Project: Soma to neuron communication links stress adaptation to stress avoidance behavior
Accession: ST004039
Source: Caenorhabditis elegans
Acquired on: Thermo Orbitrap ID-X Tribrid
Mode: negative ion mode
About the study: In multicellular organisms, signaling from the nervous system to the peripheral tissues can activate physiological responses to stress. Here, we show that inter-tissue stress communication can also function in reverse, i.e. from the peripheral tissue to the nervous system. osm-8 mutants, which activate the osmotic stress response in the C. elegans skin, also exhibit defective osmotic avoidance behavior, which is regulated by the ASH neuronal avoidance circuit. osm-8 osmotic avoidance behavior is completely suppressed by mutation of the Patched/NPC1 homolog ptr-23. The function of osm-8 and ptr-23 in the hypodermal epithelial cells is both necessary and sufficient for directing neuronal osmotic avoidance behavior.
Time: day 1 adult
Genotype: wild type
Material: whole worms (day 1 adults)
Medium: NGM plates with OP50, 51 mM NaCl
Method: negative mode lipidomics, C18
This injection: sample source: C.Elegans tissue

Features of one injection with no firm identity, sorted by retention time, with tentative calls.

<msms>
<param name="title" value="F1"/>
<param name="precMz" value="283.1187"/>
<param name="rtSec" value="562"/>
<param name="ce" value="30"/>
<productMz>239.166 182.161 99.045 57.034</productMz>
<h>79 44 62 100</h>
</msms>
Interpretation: Ion formula C14H19O6-; adduct and structure open. A better scan would help confirm this. Confidence 0.94. The spectrum may be mixed.
Ranked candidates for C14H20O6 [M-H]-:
  0.28 Citrinoviric acid, CC=CCCC(=O)CCC1(C)OC(C)(C(=O)O)OC1=O
  0.72 other
Peak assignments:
  57.034 = C3H5O-
  99.045 = C5H7O2-

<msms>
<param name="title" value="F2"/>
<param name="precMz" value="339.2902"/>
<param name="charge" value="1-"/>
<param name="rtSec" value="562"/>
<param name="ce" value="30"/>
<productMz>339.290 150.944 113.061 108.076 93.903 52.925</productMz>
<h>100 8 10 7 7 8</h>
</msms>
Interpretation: Tentative composition C21H39O3-. The spectrum may be mixed.

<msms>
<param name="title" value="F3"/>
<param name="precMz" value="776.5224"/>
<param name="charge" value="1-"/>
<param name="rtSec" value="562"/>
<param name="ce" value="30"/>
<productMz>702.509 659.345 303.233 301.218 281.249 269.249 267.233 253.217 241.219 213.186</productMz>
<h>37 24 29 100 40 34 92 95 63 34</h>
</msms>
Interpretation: Likely formula C44H76NO8P ([M-H]-, ion C44H75NO8P-). Likely class: Glycerophospholipids. Confidence 0.91.
Peak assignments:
  213.186 = C13H25O2-
  253.217 = C16H29O2-
  267.233 = C17H31O2-
  269.249 = C17H33O2-
  281.249 = C18H33O2-
  301.218 = C20H29O2-
  303.233 = C20H31O2-

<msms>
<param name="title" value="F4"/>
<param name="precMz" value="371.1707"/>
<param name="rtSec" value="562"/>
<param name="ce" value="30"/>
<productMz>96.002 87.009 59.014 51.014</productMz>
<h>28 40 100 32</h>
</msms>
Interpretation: Tentative composition C18H27O8-. Confidence 0.90. The spectrum may be mixed.
Peak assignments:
  59.014 = C2H3O2-
  87.009 = C3H3O3-

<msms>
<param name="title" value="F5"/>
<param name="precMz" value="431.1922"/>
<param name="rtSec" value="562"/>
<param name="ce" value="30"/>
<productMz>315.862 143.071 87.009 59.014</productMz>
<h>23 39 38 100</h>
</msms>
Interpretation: Tentative composition C20H31O10-. Confidence 0.69. The spectrum may be mixed.
Peak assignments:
  59.014 = C2H3O2-
  87.009 = C3H3O3-
  143.071 = C7H11O3-

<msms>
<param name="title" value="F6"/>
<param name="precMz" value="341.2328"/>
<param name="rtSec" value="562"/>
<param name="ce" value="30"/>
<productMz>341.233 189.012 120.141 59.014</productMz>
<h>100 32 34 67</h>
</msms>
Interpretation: Tentative composition C19H33O5-. Confidence 0.72. The spectrum may be mixed.
Peak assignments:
  59.014 = C2H3O2-
  341.233 = C19H33O5- precursor

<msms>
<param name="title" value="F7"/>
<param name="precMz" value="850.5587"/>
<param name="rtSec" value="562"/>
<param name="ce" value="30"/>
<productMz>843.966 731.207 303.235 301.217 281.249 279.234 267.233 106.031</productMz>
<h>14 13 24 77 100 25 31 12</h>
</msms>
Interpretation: Likely formula C46H80NO8P ([M+HCOO]-, ion C47H81NO10P-). Likely class: Glycerophospholipids. Confidence 0.86.
Peak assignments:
  267.233 = C17H31O2-
  281.249 = C18H33O2-
  301.217 = C20H29O2-

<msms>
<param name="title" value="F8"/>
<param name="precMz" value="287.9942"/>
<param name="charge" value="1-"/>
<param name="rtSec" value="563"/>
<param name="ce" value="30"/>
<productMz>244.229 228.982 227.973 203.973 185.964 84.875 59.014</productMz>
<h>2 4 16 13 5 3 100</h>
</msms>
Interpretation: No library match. Candidate ion formulas, none certain: C8H8N3O5P2- (87% of fragment height); C6H11NO8PS- (71% of fragment height). Top candidate: [M-H]- of C8H9N3O5P2. Under C8H8N3O5P2-: assigned ions: 227.973 C6H4N3O3P2-, 203.973 C4H4N3O3P2-, 59.014 C2H3O2-. Mass differences fit C2H4O2 to 227.973.

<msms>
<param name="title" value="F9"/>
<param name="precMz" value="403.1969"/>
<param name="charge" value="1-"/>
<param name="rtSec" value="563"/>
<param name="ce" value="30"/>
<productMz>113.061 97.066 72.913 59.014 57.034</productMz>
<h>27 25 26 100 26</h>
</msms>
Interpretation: Tentative composition C19H31O9-. Confidence 0.87. The spectrum may be mixed.
Peak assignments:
  57.034 = C3H5O-
  59.014 = C2H3O2-
  97.066 = C6H9O-
  113.061 = C6H9O2-

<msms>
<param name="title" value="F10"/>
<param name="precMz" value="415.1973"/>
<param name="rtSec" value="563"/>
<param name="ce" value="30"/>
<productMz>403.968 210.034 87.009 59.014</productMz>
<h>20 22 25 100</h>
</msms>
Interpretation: Tentative composition C20H31O9-. A better scan would help confirm this. Confidence 0.83. The spectrum may be mixed.
Peak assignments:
  59.014 = C2H3O2-
  87.009 = C3H3O3-

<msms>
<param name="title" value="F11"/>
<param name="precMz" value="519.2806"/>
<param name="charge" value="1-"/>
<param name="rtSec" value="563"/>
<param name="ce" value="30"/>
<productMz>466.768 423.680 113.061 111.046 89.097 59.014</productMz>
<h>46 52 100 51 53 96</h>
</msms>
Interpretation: Tentative composition C25H43O11-. This ion alone may not settle the call. Confidence 0.65. The spectrum may be mixed.
Peak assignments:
  59.014 = C2H3O2-
  89.097 = C5H13O-
  111.046 = C6H7O2-
  113.061 = C6H9O2-

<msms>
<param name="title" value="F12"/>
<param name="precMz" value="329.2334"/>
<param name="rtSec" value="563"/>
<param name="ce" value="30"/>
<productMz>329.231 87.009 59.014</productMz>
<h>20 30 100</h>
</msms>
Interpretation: Tentative composition C18H33O5-. Confidence 0.71. The spectrum may be mixed.
Peak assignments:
  59.014 = C2H3O2-
  87.009 = C3H3O3-
  329.231 = C18H33O5- precursor

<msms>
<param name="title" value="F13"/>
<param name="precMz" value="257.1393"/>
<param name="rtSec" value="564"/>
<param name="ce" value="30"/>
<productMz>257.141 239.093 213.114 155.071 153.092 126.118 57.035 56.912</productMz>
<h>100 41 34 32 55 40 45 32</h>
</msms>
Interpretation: Tentative composition C13H21O5-. The spectrum may be mixed.

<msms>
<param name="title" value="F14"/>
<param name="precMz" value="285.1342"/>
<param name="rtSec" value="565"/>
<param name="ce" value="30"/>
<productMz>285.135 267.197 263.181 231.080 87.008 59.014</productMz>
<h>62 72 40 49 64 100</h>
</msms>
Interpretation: Tentative composition C14H21O6-. Confidence 0.89. The spectrum may be mixed.
Ranked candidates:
  0.09 2-(3,7-dimethylocta-2,6-dienoxy)-3-hydroxybutanedioic acid, CC(C)=CCCC(C)=CCOC(C(=O)O)C(O)C(=O)O as [M-H]-
  0.03 CC(=O)OC1CCC2CC(=O)CCC2(C)C1O as [M+HCOO]-
  0.88 other
Peak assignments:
  59.014 = C2H3O2-
  87.008 = C3H3O3-
  285.135 = C14H21O6- precursor

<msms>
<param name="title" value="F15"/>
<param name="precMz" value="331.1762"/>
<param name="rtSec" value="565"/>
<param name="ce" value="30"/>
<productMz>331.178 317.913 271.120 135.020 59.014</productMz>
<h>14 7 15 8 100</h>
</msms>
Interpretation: Tentative composition C16H27O7-. Confidence 0.53. The spectrum may be mixed.
Peak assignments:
  59.014 = C2H3O2-
  271.120 = C13H19O6- (C3H8O lost)
  331.178 = C16H27O7- precursor

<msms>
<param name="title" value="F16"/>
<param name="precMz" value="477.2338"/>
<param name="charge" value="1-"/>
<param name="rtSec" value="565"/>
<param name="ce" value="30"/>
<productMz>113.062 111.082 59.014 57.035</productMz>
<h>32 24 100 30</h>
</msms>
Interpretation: Tentative composition C22H37O11-. Confidence 0.64. The spectrum may be mixed.
Peak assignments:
  57.035 = C3H5O-
  59.014 = C2H3O2-
  111.082 = C7H11O-
  113.062 = C6H9O2-

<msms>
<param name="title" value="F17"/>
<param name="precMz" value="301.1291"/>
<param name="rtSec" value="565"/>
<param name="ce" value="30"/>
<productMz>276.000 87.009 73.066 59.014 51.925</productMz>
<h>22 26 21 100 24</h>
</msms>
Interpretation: Tentative composition C14H21O7-. Confidence 0.88. The spectrum may be mixed.
Peak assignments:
  59.014 = C2H3O2-
  73.066 = C4H9O-
  87.009 = C3H3O3-

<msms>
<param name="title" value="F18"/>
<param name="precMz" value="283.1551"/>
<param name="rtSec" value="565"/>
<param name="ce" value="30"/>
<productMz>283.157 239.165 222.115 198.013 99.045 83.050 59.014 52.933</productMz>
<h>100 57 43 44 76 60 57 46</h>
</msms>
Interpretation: Tentative composition C15H23O5-. Confidence 0.67. The spectrum may be mixed.
Peak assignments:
  59.014 = C2H3O2-
  83.050 = C5H7O-
  99.045 = C5H7O2-
  239.165 = C14H23O3- (CO2 lost)
  283.157 = C15H23O5- precursor

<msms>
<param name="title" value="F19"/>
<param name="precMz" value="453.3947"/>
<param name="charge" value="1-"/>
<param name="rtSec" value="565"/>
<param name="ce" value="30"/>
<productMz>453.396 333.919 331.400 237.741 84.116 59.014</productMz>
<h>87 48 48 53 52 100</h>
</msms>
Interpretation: Ion formula C28H53O4-; adduct and structure open. A better scan would help confirm this. Much of the strong signal is not assigned to this ion. The spectrum may be mixed.

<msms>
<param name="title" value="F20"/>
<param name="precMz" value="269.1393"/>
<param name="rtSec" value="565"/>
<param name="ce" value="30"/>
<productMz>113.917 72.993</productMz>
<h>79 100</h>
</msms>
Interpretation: Tentative composition C14H21O5-. A better scan would help confirm this. Confidence 0.85. The spectrum may be mixed.
Peak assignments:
  72.993 = C2HO3-

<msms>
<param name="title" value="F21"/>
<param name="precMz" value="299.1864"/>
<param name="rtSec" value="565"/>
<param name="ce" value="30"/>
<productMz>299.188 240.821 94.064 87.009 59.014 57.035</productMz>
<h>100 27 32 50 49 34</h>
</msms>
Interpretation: Tentative composition C16H27O5-. Confidence 0.67. The spectrum may be mixed.
Peak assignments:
  57.035 = C3H5O-
  59.014 = C2H3O2-
  87.009 = C3H3O3-
  299.188 = C16H27O5- precursor

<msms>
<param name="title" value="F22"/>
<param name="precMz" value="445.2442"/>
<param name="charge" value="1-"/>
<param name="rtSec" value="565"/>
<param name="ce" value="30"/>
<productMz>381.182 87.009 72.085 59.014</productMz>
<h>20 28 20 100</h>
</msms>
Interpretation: Tentative composition C22H37O9-. A better scan would help confirm this. Confidence 0.90. The spectrum may be mixed.
Peak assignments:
  59.014 = C2H3O2-
  87.009 = C3H3O3-

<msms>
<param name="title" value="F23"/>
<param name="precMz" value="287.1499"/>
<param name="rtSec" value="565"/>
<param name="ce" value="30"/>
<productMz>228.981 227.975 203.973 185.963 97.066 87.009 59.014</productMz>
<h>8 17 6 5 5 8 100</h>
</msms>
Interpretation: Tentative composition C14H23O6-. Confidence 0.57. The spectrum may be mixed.
Peak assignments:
  59.014 = C2H3O2-
  87.009 = C3H3O3-
  97.066 = C6H9O-

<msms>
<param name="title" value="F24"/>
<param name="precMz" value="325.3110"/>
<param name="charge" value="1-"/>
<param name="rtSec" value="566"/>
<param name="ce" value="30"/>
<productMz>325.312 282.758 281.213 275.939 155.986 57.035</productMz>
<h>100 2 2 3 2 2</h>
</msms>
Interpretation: Tentative composition C21H41O2-. A better scan would help confirm this.

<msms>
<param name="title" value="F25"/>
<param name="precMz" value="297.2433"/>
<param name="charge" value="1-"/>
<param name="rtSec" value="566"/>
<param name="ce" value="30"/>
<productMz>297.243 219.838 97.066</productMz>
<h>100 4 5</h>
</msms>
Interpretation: Tentative composition C18H33O3-. A better scan would help confirm this. Confidence 0.72.
Peak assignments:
  97.066 = C6H9O-
  297.243 = C18H33O3- precursor

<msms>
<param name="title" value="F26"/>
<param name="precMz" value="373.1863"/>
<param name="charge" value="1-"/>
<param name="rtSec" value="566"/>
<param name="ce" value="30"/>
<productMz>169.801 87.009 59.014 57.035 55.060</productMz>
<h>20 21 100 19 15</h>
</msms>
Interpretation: Tentative composition C18H29O8-. Confidence 0.85.
Peak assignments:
  57.035 = C3H5O-
  59.014 = C2H3O2-
  87.009 = C3H3O3-

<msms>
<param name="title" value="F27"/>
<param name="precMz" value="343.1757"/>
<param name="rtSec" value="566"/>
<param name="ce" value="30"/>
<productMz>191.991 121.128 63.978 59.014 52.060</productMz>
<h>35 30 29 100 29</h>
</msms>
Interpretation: Tentative composition C17H27O7-. The spectrum may be mixed.

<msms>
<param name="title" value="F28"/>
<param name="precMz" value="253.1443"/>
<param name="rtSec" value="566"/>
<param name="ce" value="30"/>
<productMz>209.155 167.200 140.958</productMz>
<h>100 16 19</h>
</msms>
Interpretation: Likely formula C14H22O4 ([M-H]-, ion C14H21O4-). Confidence 0.82. The spectrum may be mixed.
Ranked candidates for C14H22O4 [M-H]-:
  0.26 C=C1C(=O)OC(CCCCCCCC)C1C(=O)O
  0.03 4-methyl-2-octyl-5-oxo-2H-furan-3-carboxylic acid, CCCCCCCCC1OC(=O)C(C)=C1C(=O)O
  0.71 other
Peak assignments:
  209.155 = C13H21O2- (CO2 lost)

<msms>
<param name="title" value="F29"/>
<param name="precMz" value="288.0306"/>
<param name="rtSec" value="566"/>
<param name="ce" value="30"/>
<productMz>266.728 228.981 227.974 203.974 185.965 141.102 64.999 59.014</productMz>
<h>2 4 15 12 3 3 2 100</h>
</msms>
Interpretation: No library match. Candidate ion formulas, none certain: C11H12Cl2N3O2- (74% of fragment height). Top candidate: [M-H]- of C11H13Cl2N3O2. Under C11H12Cl2N3O2-: fragments: 227.974 C8H4Cl2N3O-, 203.974 C6H4Cl2N3O-, 59.014 C2H3O2-. The spectrum may be mixed.

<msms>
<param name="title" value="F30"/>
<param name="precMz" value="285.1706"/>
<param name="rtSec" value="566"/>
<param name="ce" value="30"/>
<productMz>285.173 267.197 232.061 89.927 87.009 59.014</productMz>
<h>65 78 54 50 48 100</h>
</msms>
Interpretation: Ion formula C15H25O5-; adduct and structure open. A better scan would help confirm this. The spectrum may be mixed.
